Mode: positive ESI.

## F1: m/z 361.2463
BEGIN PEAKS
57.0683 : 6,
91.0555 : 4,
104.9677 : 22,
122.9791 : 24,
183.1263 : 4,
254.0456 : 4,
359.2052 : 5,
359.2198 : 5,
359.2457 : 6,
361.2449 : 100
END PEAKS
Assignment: Unassigned. RT 587 s.

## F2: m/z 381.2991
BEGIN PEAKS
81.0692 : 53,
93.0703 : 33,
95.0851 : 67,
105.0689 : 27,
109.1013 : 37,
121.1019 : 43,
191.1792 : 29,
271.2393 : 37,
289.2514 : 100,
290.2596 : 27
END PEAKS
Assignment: Main product ions: 289.2514 C20H33O+, 95.0851 C7H11+. Likely formula C23H40O4 ([M+H]+, ion C23H41O4+). Confidence 0.93. RT 589 s.

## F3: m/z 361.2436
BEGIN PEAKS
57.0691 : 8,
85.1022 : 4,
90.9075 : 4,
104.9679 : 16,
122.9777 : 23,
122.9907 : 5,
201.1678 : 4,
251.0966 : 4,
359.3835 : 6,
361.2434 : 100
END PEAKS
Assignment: Small ions: 57.0691 C4H9+. RT 589 s.

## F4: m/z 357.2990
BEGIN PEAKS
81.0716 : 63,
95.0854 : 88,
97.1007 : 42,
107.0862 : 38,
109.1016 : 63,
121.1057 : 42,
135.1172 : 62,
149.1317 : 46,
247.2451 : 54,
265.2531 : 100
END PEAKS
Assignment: Peaks explained: 265.2531 C18H33O+, 109.1016 C8H13+, 95.0854 C7H11+. Likely the lipid MG 18:1 (C21H40O4, [M+H]+). Confidence 0.75. RT 589 s.

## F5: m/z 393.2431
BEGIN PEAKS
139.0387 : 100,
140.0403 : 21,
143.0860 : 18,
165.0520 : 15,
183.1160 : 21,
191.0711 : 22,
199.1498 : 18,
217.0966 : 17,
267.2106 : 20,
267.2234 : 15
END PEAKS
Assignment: Ion formula probably C26H33O3+. Another ion of the same compound would help confirm this. Confidence 0.58. RT 592 s.

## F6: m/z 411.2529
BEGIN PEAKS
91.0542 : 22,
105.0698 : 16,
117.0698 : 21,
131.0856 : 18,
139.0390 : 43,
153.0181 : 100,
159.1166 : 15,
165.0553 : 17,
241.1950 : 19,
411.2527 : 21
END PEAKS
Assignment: Fragment formulas: 153.0181 C7H5O4+, 139.0390 C7H7O3+, 117.0698 C9H9+, 91.0542 C7H7+. Tentatively CCC=CCC=CCC=CCC=CCC=CCCCC(=O)c1c(O)cc(O)cc1O or a related isomer (C26H34O4, [M+H]+). Confidence 0.52. RT 593 s.
Ranked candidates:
- 0.44 CCC=CCC=CCC=CCC=CCC=CCCCC(=O)c1c(O)cc(O)cc1O as [M+H]+
- 0.03 CCCC(O)CC=CCC=CCC=CCC=CCCCC(=O)c1c(O)cc(O)cc1O as [M+H-H2O]+
- 0.53 not listed

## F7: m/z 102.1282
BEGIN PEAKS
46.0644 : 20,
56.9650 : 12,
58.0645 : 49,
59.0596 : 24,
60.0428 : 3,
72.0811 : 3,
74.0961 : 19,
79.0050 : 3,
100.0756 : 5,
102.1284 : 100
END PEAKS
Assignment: Fragments: 74.0961 C4H12N+, 58.0645 C3H8N+, 46.0644 C2H8N+. [M+H]+ of C6H15N, probably Triethylamine, CCN(CC)CC. Confidence 0.81. RT 593 s.
Ranked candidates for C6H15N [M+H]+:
- 0.81 Triethylamine, CCN(CC)CC
- 0.19 not listed

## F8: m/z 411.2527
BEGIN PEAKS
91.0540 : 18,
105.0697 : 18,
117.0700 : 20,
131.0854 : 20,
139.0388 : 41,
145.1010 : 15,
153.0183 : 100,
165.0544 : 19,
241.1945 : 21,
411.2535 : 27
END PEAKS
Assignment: Assigned ions: 241.1945 C18H25+, 153.0183 C7H5O4+, 139.0388 C7H7O3+, 117.0700 C9H9+. Tentatively CCC=CCC=CCC=CCC=CCC=CCCCC(=O)c1c(O)cc(O)cc1O or a related isomer (C26H34O4, [M+H]+). Confidence 0.52. RT 594 s.
Ranked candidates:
- 0.44 CCC=CCC=CCC=CCC=CCC=CCCCC(=O)c1c(O)cc(O)cc1O as [M+H]+
- 0.03 CCCC(O)CC=CCC=CCC=CCC=CCCCC(=O)c1c(O)cc(O)cc1O as [M+H-H2O]+
- 0.53 not listed

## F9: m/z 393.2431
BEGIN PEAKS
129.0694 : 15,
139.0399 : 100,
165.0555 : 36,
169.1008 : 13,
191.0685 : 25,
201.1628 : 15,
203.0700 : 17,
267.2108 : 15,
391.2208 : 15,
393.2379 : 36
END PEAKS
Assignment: Ion formula probably C26H33O3+. Another ion of the same compound would help confirm this. RT 594 s.

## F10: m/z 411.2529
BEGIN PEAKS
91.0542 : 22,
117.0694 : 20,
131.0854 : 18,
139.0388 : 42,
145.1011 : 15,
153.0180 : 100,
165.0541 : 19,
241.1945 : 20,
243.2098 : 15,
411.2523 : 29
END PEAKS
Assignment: Peaks explained: 153.0180 C7H5O4+, 139.0388 C7H7O3+, 91.0542 C7H7+. Tentatively CCC=CCC=CCC=CCC=CCC=CCCCC(=O)c1c(O)cc(O)cc1O or a related isomer (C26H34O4, [M+H]+). Confidence 0.52. RT 595 s.
Ranked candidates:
- 0.44 CCC=CCC=CCC=CCC=CCC=CCCCC(=O)c1c(O)cc(O)cc1O as [M+H]+
- 0.03 CCCC(O)CC=CCC=CCC=CCC=CCCCC(=O)c1c(O)cc(O)cc1O as [M+H-H2O]+
- 0.53 not listed

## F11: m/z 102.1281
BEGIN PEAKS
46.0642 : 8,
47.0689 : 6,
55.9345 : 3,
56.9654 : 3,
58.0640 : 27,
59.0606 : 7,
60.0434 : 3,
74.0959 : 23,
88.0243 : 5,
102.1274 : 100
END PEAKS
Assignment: Composition C6H16N+; not identified further. A better scan would help confirm this. RT 596 s.

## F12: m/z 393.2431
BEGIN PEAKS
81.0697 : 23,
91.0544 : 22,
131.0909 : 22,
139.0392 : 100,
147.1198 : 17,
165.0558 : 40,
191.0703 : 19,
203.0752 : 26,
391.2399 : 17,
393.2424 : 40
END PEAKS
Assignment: Small ions: 139.0392 C7H7O3+, 91.0544 C7H7+, 81.0697 C6H9+. Often a marker: 91.0544 (benzyl or tropylium); isomers are possible. RT 596 s.

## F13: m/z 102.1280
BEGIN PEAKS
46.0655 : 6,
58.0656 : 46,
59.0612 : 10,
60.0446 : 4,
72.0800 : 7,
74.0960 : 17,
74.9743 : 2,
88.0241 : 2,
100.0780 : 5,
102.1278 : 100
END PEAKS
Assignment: Fragments: 74.0960 C4H12N+, 72.0800 C4H10N+, 58.0656 C3H8N+, 46.0655 C2H8N+. [M+H]+ of C6H15N, probably Triethylamine, CCN(CC)CC. Likely class: Organonitrogen compounds. Confidence 0.82. RT 597 s.
Ranked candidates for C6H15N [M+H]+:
- 0.82 Triethylamine, CCN(CC)CC
- 0.18 not listed

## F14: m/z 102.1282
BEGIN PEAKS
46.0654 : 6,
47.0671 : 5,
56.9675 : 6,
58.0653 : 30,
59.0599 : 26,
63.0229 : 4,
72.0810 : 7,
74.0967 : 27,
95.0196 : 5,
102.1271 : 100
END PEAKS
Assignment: Mass differences fit C2H4 to 74.0967, C4H8 to 46.0654. Small ions: 74.0967 C4H12N+, 72.0810 C4H10N+, 58.0653 C3H8N+, 46.0654 C2H8N+. RT 598 s.

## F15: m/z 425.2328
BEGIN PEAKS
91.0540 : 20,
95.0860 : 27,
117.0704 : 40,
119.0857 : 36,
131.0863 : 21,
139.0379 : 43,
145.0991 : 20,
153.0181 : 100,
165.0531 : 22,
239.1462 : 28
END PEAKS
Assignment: Fragment formulas: 153.0181 C7H5O4+, 117.0704 C9H9+. Ion formula probably C26H33O5+. Confidence 0.51. RT 598 s.

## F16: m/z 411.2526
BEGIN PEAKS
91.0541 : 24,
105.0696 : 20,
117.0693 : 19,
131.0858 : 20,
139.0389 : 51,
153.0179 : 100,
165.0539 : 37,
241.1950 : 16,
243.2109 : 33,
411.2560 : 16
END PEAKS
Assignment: Tentatively CCC=CCC=CCC=CCC=CCC=CCCCC(=O)c1c(O)cc(O)cc1O or a related isomer (C26H34O4, [M+H]+). Confidence 0.52. RT 601 s.
Ranked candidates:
- 0.43 CCC=CCC=CCC=CCC=CCC=CCCCC(=O)c1c(O)cc(O)cc1O as [M+H]+
- 0.03 CCCC(O)CC=CCC=CCC=CCC=CCCCC(=O)c1c(O)cc(O)cc1O as [M+H-H2O]+
- 0.54 not listed

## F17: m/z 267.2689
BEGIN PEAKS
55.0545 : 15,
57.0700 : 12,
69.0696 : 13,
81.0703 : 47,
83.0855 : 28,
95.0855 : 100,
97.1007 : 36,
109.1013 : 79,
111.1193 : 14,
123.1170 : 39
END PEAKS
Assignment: Fragments: 123.1170 C9H15+, 109.1013 C8H13+, 95.0855 C7H11+, 81.0703 C6H9+. Tentatively the lipid FOH 18:2 (C18H34O, [M+H]+). Confidence 0.52. RT 601 s.

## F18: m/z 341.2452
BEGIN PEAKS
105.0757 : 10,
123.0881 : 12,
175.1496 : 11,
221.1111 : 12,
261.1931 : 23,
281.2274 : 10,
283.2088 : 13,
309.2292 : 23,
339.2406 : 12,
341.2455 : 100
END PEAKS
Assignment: No annotation. RT 601 s.

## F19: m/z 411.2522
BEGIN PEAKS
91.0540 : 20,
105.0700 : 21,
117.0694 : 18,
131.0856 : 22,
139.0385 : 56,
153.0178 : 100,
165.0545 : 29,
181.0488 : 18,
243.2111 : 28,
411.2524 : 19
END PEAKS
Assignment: Tentatively CCC=CCC=CCC=CCC=CCC=CCCCC(=O)c1c(O)cc(O)cc1O or a related isomer (C26H34O4, [M+H]+). Confidence 0.52. RT 602 s.
Ranked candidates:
- 0.43 CCC=CCC=CCC=CCC=CCC=CCCCC(=O)c1c(O)cc(O)cc1O as [M+H]+
- 0.03 CCCC(O)CC=CCC=CCC=CCC=CCCCC(=O)c1c(O)cc(O)cc1O as [M+H-H2O]+
- 0.54 not listed

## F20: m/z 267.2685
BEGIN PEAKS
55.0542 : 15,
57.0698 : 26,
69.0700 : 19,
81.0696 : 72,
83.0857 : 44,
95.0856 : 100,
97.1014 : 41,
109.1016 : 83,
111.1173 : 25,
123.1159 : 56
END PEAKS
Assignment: Main product ions: 123.1159 C9H15+, 109.1016 C8H13+, 95.0856 C7H11+, 81.0696 C6H9+. Tentatively the lipid FOH 18:2 (C18H34O, [M+H]+). Confidence 0.52. RT 602 s.

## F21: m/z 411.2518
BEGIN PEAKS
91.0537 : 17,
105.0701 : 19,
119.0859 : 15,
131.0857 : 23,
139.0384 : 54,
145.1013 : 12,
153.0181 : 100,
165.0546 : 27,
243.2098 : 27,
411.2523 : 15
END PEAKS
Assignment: Assigned ions: 243.2098 C18H27+, 165.0546 C9H9O3+, 153.0181 C7H5O4+, 139.0384 C7H7O3+, 131.0857 C10H11+, 105.0701 C8H9+. Tentatively CCC=CCC=CCC=CCC=CCC=CCCCC(=O)c1c(O)cc(O)cc1O or a related isomer (C26H34O4, [M+H]+). Confidence 0.52. RT 605 s.
Ranked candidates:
- 0.44 CCC=CCC=CCC=CCC=CCC=CCCCC(=O)c1c(O)cc(O)cc1O as [M+H]+
- 0.03 CCCC(O)CC=CCC=CCC=CCC=CCCCC(=O)c1c(O)cc(O)cc1O as [M+H-H2O]+
- 0.53 not listed

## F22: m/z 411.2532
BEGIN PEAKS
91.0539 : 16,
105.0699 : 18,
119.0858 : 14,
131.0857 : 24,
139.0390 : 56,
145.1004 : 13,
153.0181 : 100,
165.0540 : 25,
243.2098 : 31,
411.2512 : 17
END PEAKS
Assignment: Main product ions: 243.2098 C18H27+, 153.0181 C7H5O4+, 139.0390 C7H7O3+. Tentatively CCC=CCC=CCC=CCC=CCC=CCCCC(=O)c1c(O)cc(O)cc1O or a related isomer (C26H34O4, [M+H]+). Confidence 0.52. RT 606 s.
Ranked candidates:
- 0.44 CCC=CCC=CCC=CCC=CCC=CCCCC(=O)c1c(O)cc(O)cc1O as [M+H]+
- 0.03 CCCC(O)CC=CCC=CCC=CCC=CCCCC(=O)c1c(O)cc(O)cc1O as [M+H-H2O]+
- 0.53 not listed

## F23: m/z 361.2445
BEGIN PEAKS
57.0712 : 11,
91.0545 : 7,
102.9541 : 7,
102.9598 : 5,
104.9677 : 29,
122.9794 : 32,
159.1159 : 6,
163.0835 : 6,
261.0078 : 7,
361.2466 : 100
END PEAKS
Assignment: Small ions: 159.1159 C12H15+, 91.0545 C7H7+. Often a marker: 91.0545 (benzyl or tropylium); isomers are possible. RT 606 s.

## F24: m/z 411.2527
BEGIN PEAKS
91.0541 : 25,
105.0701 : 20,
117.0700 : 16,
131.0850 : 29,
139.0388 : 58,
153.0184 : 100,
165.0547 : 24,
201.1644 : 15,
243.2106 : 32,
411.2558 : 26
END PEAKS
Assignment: Peaks explained: 153.0184 C7H5O4+, 139.0388 C7H7O3+. Tentatively CCC=CCC=CCC=CCC=CCC=CCCCC(=O)c1c(O)cc(O)cc1O or a related isomer (C26H34O4, [M+H]+). Confidence 0.52. RT 607 s.
Ranked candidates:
- 0.43 CCC=CCC=CCC=CCC=CCC=CCCCC(=O)c1c(O)cc(O)cc1O as [M+H]+
- 0.03 CCCC(O)CC=CCC=CCC=CCC=CCCCC(=O)c1c(O)cc(O)cc1O as [M+H-H2O]+
- 0.54 not listed

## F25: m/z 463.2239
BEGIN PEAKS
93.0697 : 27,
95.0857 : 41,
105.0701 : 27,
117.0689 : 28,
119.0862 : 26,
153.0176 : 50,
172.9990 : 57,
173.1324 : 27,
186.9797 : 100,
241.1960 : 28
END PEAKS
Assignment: Assigned ions: 241.1960 C18H25+, 186.9797 C7H4ClO4+, 172.9990 C7H6ClO3+, 153.0176 C7H5O4+, 117.0689 C9H9+, 95.0857 C7H11+. Likely formula C26H35ClO5 ([M+H]+, ion C26H36ClO5+). Confidence 0.82. RT 607 s.
Ranked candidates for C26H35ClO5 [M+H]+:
- 0.19 CCCC(O)CC=CCC=CCC=CCC=CCCCC(=O)c1c(O)cc(O)c(Cl)c1O (in silico)
- 0.81 not listed

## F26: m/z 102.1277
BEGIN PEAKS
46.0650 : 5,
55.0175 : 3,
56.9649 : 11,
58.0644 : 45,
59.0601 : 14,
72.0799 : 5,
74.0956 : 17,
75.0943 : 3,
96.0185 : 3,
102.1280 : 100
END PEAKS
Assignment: Fragment formulas: 74.0956 C4H12N+, 72.0799 C4H10N+, 58.0644 C3H8N+, 46.0650 C2H8N+. [M+H]+ of C6H15N; best candidate, uncertain: Triethylamine, CCN(CC)CC. Likely class: Organonitrogen compounds. Confidence 0.64. RT 608 s.
Ranked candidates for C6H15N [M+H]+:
- 0.64 Triethylamine, CCN(CC)CC
- 0.36 not listed

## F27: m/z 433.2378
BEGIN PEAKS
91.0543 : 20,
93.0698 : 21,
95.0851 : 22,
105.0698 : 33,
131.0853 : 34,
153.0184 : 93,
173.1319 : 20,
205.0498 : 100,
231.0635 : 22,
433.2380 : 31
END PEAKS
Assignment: Small ions: 173.1319 C13H17+, 131.0853 C10H11+, 105.0698 C8H9+, 95.0851 C7H11+, 93.0698 C7H9+, 91.0543 C7H7+. Often a marker: 91.0543 (benzyl or tropylium); isomers are possible. RT 608 s.

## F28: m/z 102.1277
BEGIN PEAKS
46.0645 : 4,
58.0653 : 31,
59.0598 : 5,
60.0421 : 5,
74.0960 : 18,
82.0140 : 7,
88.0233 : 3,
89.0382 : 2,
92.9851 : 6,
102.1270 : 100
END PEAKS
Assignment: [M+H]+ of C6H15N; best candidate, uncertain: Triethylamine, CCN(CC)CC. A better scan would help confirm this. Confidence 0.61. RT 610 s.
Ranked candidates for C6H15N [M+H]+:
- 0.61 Triethylamine, CCN(CC)CC
- 0.39 not listed

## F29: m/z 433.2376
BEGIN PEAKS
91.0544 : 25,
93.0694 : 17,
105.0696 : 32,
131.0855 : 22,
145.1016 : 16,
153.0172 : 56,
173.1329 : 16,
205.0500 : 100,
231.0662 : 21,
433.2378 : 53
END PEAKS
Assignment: Small ions: 173.1329 C13H17+, 145.1016 C11H13+, 131.0855 C10H11+, 105.0696 C8H9+, 93.0694 C7H9+, 91.0544 C7H7+. Often a marker: 91.0544 (benzyl or tropylium); isomers are possible. RT 610 s.

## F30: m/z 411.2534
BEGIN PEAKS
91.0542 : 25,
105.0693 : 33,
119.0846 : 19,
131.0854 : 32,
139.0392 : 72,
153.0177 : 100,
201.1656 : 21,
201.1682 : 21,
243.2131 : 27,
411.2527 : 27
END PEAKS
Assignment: Main product ions: 153.0177 C7H5O4+, 139.0392 C7H7O3+. Tentatively CCC=CCC=CCC=CCC=CCC=CCCCC(=O)c1c(O)cc(O)cc1O or a related isomer (C26H34O4, [M+H]+). Confidence 0.52. RT 611 s.
Ranked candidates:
- 0.43 CCC=CCC=CCC=CCC=CCC=CCCCC(=O)c1c(O)cc(O)cc1O as [M+H]+
- 0.03 CCCC(O)CC=CCC=CCC=CCC=CCCCC(=O)c1c(O)cc(O)cc1O as [M+H-H2O]+
- 0.54 not listed

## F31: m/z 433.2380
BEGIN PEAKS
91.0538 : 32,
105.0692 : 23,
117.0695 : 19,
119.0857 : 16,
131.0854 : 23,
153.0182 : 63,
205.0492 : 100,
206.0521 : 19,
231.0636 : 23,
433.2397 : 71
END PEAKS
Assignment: Small ions: 131.0854 C10H11+, 119.0857 C9H11+, 117.0695 C9H9+, 105.0692 C8H9+, 91.0538 C7H7+. Often a marker: 91.0538 (benzyl or tropylium); isomers are possible. RT 611 s.

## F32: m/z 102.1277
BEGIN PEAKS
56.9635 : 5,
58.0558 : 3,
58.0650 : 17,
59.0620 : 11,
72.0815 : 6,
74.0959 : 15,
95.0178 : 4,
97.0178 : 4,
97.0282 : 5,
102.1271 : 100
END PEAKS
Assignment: Composition C6H16N+; not identified further. A better scan would help confirm this. RT 612 s.

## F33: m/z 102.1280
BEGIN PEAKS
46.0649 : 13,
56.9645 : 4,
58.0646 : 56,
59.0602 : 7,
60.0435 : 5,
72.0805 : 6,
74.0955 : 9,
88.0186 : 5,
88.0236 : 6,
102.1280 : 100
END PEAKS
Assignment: Main product ions: 74.0955 C4H12N+, 72.0805 C4H10N+, 58.0646 C3H8N+, 46.0649 C2H8N+. [M+H]+ of C6H15N; best candidate, uncertain: Triethylamine, CCN(CC)CC. Confidence 0.64. RT 612 s.
Ranked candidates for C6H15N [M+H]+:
- 0.64 Triethylamine, CCN(CC)CC
- 0.36 not listed

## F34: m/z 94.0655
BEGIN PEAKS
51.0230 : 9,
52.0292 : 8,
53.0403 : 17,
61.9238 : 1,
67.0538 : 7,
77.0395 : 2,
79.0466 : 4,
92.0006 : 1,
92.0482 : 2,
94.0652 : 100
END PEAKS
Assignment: Composition C6H8N+; not identified further. A better scan would help confirm this. RT 612 s.

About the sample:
Organism or sample type: Dictyotales
Mass spectrometer: UHPLC-ESI-MS qTof
Study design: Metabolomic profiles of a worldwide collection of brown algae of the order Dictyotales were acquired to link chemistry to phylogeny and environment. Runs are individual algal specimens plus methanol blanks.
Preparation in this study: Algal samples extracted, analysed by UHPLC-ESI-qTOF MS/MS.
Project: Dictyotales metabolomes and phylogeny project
